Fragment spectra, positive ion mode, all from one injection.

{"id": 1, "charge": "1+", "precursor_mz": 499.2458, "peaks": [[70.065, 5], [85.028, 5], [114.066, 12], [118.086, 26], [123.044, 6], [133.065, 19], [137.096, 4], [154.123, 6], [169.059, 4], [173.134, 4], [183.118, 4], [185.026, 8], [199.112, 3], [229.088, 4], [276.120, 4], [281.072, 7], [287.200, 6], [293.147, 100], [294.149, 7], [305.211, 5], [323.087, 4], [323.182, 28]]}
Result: Small ions: 154.123 C9H16NO+, 123.044 C7H7O2+, 118.086 C5H12NO2+, 114.066 C4H8N3O+, 70.065 C4H8N+. RT 192 s.

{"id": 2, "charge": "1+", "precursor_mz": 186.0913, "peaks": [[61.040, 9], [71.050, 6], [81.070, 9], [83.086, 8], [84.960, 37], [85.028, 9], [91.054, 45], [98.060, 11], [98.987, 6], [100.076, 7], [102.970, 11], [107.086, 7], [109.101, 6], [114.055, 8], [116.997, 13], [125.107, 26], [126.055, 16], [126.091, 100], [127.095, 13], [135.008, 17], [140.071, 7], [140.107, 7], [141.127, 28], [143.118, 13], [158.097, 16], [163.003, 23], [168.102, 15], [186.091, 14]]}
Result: C12H12NO+; most likely C12H11NO as [M+H]+. No structure assigned. Some main peaks are unassigned, so the spectrum may be mixed. RT 193 s.

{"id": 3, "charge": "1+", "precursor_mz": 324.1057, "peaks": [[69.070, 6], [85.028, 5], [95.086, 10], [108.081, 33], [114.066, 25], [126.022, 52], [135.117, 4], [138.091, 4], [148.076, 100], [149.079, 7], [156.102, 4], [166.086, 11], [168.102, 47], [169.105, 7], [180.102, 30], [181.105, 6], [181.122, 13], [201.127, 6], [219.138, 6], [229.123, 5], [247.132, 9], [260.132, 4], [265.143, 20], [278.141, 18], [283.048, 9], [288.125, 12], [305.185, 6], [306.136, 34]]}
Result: C15H18NO7+; most likely C15H17NO7 as [M+H]+. No structure assigned. A better scan would help confirm this. RT 201 s.
Annotated peaks: 69.070 C5H9+; 85.028 C4H5O2+; 95.086 C7H11+; 108.081 C7H10N+; 135.117 C10H15+; 138.091 C8H12NO+; 148.076 C9H10NO+; 156.102 C8H14NO2+; 166.086 C9H12NO2+; 168.102 C9H14NO2+; 180.102 C10H14NO2+

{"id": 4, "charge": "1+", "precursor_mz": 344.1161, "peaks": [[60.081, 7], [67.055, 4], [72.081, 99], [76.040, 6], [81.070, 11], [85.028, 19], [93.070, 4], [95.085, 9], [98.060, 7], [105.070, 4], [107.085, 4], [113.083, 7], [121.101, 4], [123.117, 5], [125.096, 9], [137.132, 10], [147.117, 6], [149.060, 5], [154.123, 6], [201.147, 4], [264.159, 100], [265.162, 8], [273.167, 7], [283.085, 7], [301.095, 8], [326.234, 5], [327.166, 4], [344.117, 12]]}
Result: Tentative composition C15H22NO6S+. Another ion of the same compound would help confirm this. RT 205 s.
Annotated peaks: 60.081 C3H10N+; 72.081 C4H10N+; 76.040 C2H6NO2+; 81.070 C6H9+; 85.028 C4H5O2+; 93.070 C7H9+; 95.085 C7H11+; 98.060 C5H8NO+; 105.070 C8H9+; 107.085 C8H11+; 121.101 C9H13+; 123.117 C9H15+; 125.096 C8H13O+; 137.132 C10H17+; 147.117 C11H15+; 149.060 C9H9O2+; 154.123 C9H16NO+; 264.159 C15H22NO3+ (loss of SO3); 344.117 C15H22NO6S+ precursor

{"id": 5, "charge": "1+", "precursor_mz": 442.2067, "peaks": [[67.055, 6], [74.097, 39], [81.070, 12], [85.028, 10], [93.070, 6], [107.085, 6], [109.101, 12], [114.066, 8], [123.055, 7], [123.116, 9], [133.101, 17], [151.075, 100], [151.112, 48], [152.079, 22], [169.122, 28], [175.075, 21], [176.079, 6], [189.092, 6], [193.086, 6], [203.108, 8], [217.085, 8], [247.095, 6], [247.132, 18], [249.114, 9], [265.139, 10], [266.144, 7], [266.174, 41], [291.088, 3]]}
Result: Precursor loses C6H8O6 to 266.174. Small ions: 169.122 C10H17O2+, 151.112 C10H15O+, 133.101 C10H13+, 123.116 C9H15+, 123.055 C6H7N2O+, 114.066 C4H8N3O+, 109.101 C8H13+, 107.085 C8H11+, 93.070 C7H9+, 85.028 C4H5O2+, 81.070 C6H9+, 74.097 C4H12N+, 67.055 C5H7+. RT 208 s.

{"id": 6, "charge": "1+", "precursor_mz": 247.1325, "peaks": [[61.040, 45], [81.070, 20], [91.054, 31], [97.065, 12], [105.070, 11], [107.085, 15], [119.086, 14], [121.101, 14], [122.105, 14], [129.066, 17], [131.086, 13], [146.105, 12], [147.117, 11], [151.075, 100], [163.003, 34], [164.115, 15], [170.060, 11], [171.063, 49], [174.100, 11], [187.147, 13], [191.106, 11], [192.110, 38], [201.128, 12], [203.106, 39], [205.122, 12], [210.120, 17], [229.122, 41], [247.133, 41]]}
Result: [M+H-H2O]+ of C15H20O4; a weak lead is Gamma-CEHC, Cc1c(O)cc2c(c1C)OC(C)(CCC(=O)O)CC2 or something close to it. RT 209 s.
Possible structures for C15H20O4 [M+H-H2O]+ (probability): Gamma-CEHC, Cc1c(O)cc2c(c1C)OC(C)(CCC(=O)O)CC2, p=0.18; Cc1cc2c(c(C)c1O)CCC(C)(CCC(=O)O)O2, p=0.04; none of these, p=0.78
Annotated peaks: 81.070 C6H9+; 91.054 C7H7+; 97.065 C6H9O+; 105.070 C8H9+; 107.085 C8H11+; 119.086 C9H11+; 121.101 C9H13+; 131.086 C10H11+; 147.117 C11H15+; 151.075 C9H11O2+ (loss of C6H8O); 191.106 C12H15O2+ (loss of C3H4O); 201.128 C14H17O+ (loss of CH2O2); 203.106 C13H15O2+ (loss of C2H4O); 205.122 C13H17O2+ (loss of C2H2O); 229.122 C15H17O2+ (loss of H2O); 247.133 C15H19O3+ precursor

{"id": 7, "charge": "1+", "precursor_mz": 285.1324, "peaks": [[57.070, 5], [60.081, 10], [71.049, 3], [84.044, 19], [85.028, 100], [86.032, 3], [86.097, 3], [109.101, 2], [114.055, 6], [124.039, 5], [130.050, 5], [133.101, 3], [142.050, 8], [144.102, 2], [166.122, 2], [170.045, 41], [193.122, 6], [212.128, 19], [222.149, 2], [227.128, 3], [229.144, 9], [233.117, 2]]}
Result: C14H21O6+; most likely C14H20O6 as [M+H]+. No structure assigned. A better scan would help confirm this. RT 216 s.
Possible structures for C14H20O6 [M+H]+ (probability): Cc1c(CCCC(C)O)oc(CCC(=O)O)c1C(=O)O, p=0.19; none of these, p=0.81
Annotated peaks: 57.070 C4H9+; 85.028 C4H5O2+; 193.122 C12H17O2+ (loss of C2H4O4); 229.144 C12H21O4+ (loss of C2O2)

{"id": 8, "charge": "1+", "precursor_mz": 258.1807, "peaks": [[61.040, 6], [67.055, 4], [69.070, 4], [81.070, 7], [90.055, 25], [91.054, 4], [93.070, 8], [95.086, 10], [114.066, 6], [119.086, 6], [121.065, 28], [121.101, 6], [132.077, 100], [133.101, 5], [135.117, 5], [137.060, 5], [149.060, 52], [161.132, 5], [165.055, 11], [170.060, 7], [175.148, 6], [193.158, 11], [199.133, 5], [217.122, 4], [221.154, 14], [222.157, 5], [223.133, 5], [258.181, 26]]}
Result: Small ions: 133.101 C10H13+, 121.101 C9H13+, 114.066 C4H8N3O+, 95.086 C7H11+, 93.070 C7H9+, 90.055 C3H8NO2+, 81.070 C6H9+. Formula candidates: C12H24N3O3+, score 0.11. RT 218 s.

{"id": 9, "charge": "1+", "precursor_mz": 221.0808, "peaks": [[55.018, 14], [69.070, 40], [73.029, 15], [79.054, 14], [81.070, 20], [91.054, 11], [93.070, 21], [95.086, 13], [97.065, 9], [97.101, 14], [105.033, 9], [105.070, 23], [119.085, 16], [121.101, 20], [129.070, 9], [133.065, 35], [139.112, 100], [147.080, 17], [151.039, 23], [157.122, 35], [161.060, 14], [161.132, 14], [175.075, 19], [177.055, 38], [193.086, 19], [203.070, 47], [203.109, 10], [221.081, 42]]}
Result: Ion formula C12H13O4+; adduct and structure open. RT 226 s.
Annotated peaks: 55.018 C3H3O+; 69.070 C5H9+; 73.029 C3H5O2+; 79.054 C6H7+; 81.070 C6H9+; 91.054 C7H7+; 93.070 C7H9+; 97.065 C6H9O+; 105.033 C7H5O+; 105.070 C8H9+; 119.085 C9H11+; 121.101 C9H13+ (loss of C3O4); 129.070 C10H9+ (loss of C2H4O4); 133.065 C9H9O+ (loss of C3H4O3); 147.080 C10H11O+ (loss of C2H2O3); 151.039 C8H7O3+ (loss of C4H6O); 161.060 C10H9O2+ (loss of C2H4O2); 175.075 C11H11O2+ (loss of CH2O2); 177.055 C10H9O3+ (loss of C2H4O); 193.086 C11H13O3+ (loss of CO); 203.070 C12H11O3+ (loss of H2O); 221.081 C12H13O4+ precursor

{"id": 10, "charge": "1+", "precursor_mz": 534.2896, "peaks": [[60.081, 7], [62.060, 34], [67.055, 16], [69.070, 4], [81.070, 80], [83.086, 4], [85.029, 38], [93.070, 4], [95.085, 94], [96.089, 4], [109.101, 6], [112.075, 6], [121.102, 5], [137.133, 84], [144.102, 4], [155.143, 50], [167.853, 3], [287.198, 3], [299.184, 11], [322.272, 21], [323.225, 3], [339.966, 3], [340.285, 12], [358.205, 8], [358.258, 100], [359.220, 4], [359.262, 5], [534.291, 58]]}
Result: Precursor loses C6H8O6 to 358.258. Formula candidates: C25H44NO11+, score 0.84. If C25H44NO11+: assigned ions: 359.220 C22H31O4+, 358.258 C19H36NO5+, 358.205 C14H32NO9+, 340.285 C20H38NO3+, 155.143 C10H19O+, 137.133 C10H17+, 121.102 C9H13+, 109.101 C8H13+, 95.085 C7H11+, 93.070 C7H9+, 85.029 C4H5O2+, 81.070 C6H9+, 69.070 C5H9+, 67.055 C5H7+. RT 234 s.

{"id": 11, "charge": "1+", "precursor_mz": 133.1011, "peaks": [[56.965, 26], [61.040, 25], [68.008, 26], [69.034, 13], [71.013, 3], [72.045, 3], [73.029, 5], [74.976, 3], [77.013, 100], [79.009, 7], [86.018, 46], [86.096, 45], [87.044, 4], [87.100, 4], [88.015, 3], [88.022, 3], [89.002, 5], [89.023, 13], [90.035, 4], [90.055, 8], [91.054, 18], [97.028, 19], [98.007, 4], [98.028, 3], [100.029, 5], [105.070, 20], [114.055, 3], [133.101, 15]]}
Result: Precursor loses C2H4 to 105.070, C3H6 to 91.054. Small ions: 105.070 C8H9+, 91.054 C7H7+. RT 252 s.

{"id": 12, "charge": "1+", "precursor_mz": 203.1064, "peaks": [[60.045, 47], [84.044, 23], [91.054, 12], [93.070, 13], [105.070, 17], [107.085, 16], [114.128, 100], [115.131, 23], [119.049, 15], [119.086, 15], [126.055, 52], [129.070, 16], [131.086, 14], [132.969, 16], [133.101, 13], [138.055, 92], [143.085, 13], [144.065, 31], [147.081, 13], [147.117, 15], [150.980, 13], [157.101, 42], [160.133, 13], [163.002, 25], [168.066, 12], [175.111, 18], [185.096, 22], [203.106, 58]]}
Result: Ion formula C13H15O2+; adduct and structure open. Some main peaks are unassigned, so the spectrum may be mixed. RT 255 s.

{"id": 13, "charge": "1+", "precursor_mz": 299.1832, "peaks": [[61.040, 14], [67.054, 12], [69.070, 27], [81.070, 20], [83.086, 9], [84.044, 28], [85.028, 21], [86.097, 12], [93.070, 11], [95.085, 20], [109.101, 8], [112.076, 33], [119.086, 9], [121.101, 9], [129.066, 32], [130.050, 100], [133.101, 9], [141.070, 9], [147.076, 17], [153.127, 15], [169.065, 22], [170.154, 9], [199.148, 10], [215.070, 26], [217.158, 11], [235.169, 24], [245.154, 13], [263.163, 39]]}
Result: Precursor loses 2 H2O to 263.163. Small ions: 141.070 C11H9+, 133.101 C10H13+, 121.101 C9H13+, 119.086 C9H11+, 112.076 C6H10NO+, 109.101 C8H13+, 95.085 C7H11+, 93.070 C7H9+, 86.097 C5H12N+, 85.028 C4H5O2+, 84.044 C4H6NO+, 83.086 C6H11+, 81.070 C6H9+, 69.070 C5H9+, 67.054 C5H7+. RT 258 s.

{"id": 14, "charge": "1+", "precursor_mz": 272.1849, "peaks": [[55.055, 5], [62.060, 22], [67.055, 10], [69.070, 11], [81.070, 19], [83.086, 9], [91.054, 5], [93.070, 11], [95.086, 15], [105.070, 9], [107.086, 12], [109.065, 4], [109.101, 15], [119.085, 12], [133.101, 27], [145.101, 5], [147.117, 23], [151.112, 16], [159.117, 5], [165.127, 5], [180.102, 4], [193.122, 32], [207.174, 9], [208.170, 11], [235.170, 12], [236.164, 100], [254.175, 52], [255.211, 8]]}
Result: A weak lead: NAE 12:2;O2, C14H25NO4, [M+H]+. RT 261 s.
Annotated peaks: 55.055 C4H7+; 62.060 C2H8NO+; 67.055 C5H7+; 69.070 C5H9+; 81.070 C6H9+; 83.086 C6H11+; 91.054 C7H7+; 93.070 C7H9+; 95.086 C7H11+; 105.070 C8H9+; 107.086 C8H11+; 109.065 C7H9O+; 109.101 C8H13+; 119.085 C9H11+; 133.101 C10H13+; 145.101 C11H13+; 147.117 C11H15+; 151.112 C10H15O+; 159.117 C12H15+; 165.127 C11H17O+; 193.122 C12H17O2+ (loss of C2H9NO2); 208.170 C13H22NO+ (loss of CH2O2 + H2O); 236.164 C14H22NO2+ (loss of 2 H2O); 254.175 C14H24NO3+ (loss of H2O)

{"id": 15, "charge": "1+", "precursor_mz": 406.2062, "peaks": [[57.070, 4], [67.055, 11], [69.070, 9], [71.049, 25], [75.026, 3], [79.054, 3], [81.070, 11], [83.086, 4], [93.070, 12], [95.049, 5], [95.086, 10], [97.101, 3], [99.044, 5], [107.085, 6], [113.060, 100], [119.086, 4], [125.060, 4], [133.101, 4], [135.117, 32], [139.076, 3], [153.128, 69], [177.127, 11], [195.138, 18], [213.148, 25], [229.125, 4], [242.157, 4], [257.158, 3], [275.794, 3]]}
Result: Tentative composition C18H32NO9+. RT 263 s.
Annotated peaks: 57.070 C4H9+; 67.055 C5H7+; 69.070 C5H9+; 71.049 C4H7O+; 81.070 C6H9+; 83.086 C6H11+; 93.070 C7H9+; 95.049 C6H7O+; 95.086 C7H11+; 99.044 C5H7O2+; 107.085 C8H11+; 113.060 C6H9O2+; 119.086 C9H11+; 133.101 C10H13+; 135.117 C10H15+; 153.128 C10H17O+; 177.127 C12H17O+; 195.138 C12H19O2+; 213.148 C12H21O3+

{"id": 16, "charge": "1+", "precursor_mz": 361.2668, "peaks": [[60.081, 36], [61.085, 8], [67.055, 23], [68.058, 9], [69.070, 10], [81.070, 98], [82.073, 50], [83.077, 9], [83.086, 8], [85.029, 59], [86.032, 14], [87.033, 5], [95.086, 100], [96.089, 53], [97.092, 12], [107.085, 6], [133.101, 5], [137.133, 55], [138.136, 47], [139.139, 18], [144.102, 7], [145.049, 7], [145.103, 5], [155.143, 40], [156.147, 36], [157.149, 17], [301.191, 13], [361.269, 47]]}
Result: Small ions: 155.143 C10H19O+, 144.102 C7H14NO2+, 137.133 C10H17+, 133.101 C10H13+, 107.085 C8H11+, 95.086 C7H11+, 85.029 C4H5O2+, 83.086 C6H11+, 81.070 C6H9+, 69.070 C5H9+, 67.055 C5H7+, 60.081 C3H10N+. RT 265 s.

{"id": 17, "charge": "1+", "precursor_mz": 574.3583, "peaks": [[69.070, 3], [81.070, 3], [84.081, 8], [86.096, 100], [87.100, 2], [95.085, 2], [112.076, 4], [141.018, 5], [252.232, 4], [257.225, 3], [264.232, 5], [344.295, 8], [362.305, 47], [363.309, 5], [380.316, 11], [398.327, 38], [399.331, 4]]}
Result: Precursor loses C6H8O6 to 398.327. Formula candidates: C29H52NO10+, score 0.77. If C29H52NO10+: fragment formulas: 398.327 C23H44NO4+, 380.316 C23H42NO3+, 362.305 C23H40NO2+, 344.295 C23H38NO+, 264.232 C17H30NO+, 252.232 C16H30NO+, 141.018 C6H5O4+. RT 267 s.

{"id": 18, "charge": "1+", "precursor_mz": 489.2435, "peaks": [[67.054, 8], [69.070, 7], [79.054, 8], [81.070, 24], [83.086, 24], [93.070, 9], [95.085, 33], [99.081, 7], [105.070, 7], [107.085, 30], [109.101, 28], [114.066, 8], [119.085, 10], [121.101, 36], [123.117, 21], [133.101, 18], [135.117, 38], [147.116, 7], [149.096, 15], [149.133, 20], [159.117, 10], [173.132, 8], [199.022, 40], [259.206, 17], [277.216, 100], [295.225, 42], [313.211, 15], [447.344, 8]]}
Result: [M+Na]+ of C25H38O8; probably Androsterone glucuronide, CC12CCC3C(CCC4CC(OC5OC(C(=O)O)C(O)C(O)C5O)CCC43C)C1CCC2=O or a near isomer. A better scan would help confirm this. RT 274 s.
Possible structures for C25H38O8 [M+Na]+ (probability): Androsterone glucuronide, CC12CCC3C(CCC4CC(OC5OC(C(=O)O)C(O)C(O)C5O)CCC43C)C1CCC2=O, p=0.35; 5alpha-dihydrotestosterone 17-O-(beta-glucuronate), CC12CCC(=O)CC1CCC1C2CCC2(C)C(OC3OC(C(=O)O)C(O)C(O)C3O)CCC12, p=0.04; none of these, p=0.61
Annotated peaks: 67.054 C5H7+; 69.070 C5H9+; 79.054 C6H7+; 81.070 C6H9+; 83.086 C6H11+; 93.070 C7H9+; 95.085 C7H11+; 99.081 C6H11O+; 105.070 C8H9+; 107.085 C8H11+; 109.101 C8H13+; 119.085 C9H11+; 121.101 C9H13+; 123.117 C9H15+; 133.101 C10H13+; 135.117 C10H15+; 147.116 C11H15+; 149.096 C10H13O+; 149.133 C11H17+; 159.117 C12H15+; 173.132 C13H17+; 199.022 C6H8NaO6+; 259.206 C18H27O+; 277.216 C18H29O2+; 295.225 C16H32NaO3+

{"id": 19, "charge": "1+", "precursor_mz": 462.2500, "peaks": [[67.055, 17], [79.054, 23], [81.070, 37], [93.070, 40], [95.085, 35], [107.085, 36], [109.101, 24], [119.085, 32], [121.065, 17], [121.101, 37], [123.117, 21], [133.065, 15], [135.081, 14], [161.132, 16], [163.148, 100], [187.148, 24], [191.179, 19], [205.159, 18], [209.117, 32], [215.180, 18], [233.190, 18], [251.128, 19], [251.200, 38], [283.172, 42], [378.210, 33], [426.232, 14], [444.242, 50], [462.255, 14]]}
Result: Small ions: 163.148 C12H19+, 161.132 C12H17+, 135.081 C9H11O+, 123.117 C9H15+, 121.101 C9H13+, 121.065 C8H9O+, 119.085 C9H11+, 109.101 C8H13+, 107.085 C8H11+, 95.085 C7H11+, 93.070 C7H9+, 81.070 C6H9+, 79.054 C6H7+, 67.055 C5H7+. Formula candidates: C22H40NO7S+, score 0.12. RT 280 s.

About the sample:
Organism or sample type: Homo sapiens
MS platform: Q Exactive
Method: C18 RP-UHPLC, positive mode, Q Exactive
Material: urine
Project: IIN - Seed Urine Data
Keywords: Urine, Diabetes, Human
Repository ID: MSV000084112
